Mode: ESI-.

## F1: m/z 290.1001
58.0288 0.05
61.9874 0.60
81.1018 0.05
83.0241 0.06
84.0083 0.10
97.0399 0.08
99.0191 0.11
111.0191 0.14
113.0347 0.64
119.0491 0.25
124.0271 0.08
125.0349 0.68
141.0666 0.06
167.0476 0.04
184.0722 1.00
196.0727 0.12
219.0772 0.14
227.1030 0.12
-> Formula candidates: C10H16N3O7- (score 0.14, explains 85%). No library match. The spectrum may be mixed. RT 114 s. Energy setting: 57.

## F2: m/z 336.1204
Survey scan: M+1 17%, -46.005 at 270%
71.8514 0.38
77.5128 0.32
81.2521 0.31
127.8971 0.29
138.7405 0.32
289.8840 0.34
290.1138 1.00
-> Tentative composition C15H18N3O6-. This scan alone may not settle the call. Much of the strong signal is not assigned to this ion. RT 115 s. Energy setting: 57.

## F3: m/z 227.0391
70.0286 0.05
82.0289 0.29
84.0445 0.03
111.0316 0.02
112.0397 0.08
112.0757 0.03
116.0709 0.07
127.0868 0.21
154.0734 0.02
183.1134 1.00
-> Formula: undetermined. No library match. The spectrum may be mixed. RT 116 s. Energy setting: 57.

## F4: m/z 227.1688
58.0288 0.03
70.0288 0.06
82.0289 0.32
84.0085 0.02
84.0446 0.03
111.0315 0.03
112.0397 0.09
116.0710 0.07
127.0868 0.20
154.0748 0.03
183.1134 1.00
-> Formula: undetermined. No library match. The spectrum may be mixed. RT 116 s. Energy setting: 57.

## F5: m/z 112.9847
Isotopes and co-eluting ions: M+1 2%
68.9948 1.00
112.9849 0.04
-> [M-H]- of C2HF3O2, probably Trifluoroacetic acid, O=C(O)C(F)(F)F. This scan alone may not settle the call. RT 116 s. Energy setting: 57.
Peak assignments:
  m/z 68.9948 CF3- (CO2 lost)
  m/z 112.9849 precursor
Candidates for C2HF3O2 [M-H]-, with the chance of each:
  Trifluoroacetic acid, O=C(O)C(F)(F)F, p=77%
  not listed, p=23%

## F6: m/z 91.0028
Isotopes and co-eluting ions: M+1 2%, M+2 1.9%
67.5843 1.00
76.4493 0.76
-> Reads as inorganic or metal-containing ion. This scan alone may not settle the call. RT 116 s. Energy setting: 57.

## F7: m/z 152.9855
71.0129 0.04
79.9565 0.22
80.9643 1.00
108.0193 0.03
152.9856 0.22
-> [M-H]- of C3H6O5S; best candidate, uncertain: 3-Sulfopropanoic acid, O=C(O)CCS(=O)(=O)O. RT 116 s. Energy setting: 57.
Peak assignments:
  m/z 80.9643 HO3S- (C3H4O2 lost)
  m/z 152.9856 precursor
Candidates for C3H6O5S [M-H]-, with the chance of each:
  3-Sulfopropanoic acid, O=C(O)CCS(=O)(=O)O, p=58%
  3-hydroxy-2-oxopropane-1-sulfonic acid, O=C(CO)CS(=O)(=O)O, p=5%
  not listed, p=37%

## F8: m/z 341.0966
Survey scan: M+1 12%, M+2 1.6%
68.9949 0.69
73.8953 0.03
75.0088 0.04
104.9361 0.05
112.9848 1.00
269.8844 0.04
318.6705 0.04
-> [M+CF3COO]- of C10H16N2O4; a weak lead is Pyroglutamylvaline, CC(C)C(NC(=O)C1CCC(=O)N1)C(=O)O or something close to it. This ion alone may not settle the call. RT 116 s. Energy setting: 57.
Peak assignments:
  m/z 68.9949 CF3-
  m/z 75.0088 C2H3O3-
  m/z 112.9848 C2F3O2-

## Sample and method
Mass spectrometer: Thermo Q Exactive HF hybrid Orbitrap
Preparation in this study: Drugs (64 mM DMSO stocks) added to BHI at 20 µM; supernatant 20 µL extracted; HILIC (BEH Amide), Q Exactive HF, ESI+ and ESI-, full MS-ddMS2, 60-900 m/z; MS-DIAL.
Medium: Brain Heart Infusion
Material: bacterial growth medium
Run type: medium control
Dose: 20 µM
Treatment: Vesamicolhydrochloride
Dataset: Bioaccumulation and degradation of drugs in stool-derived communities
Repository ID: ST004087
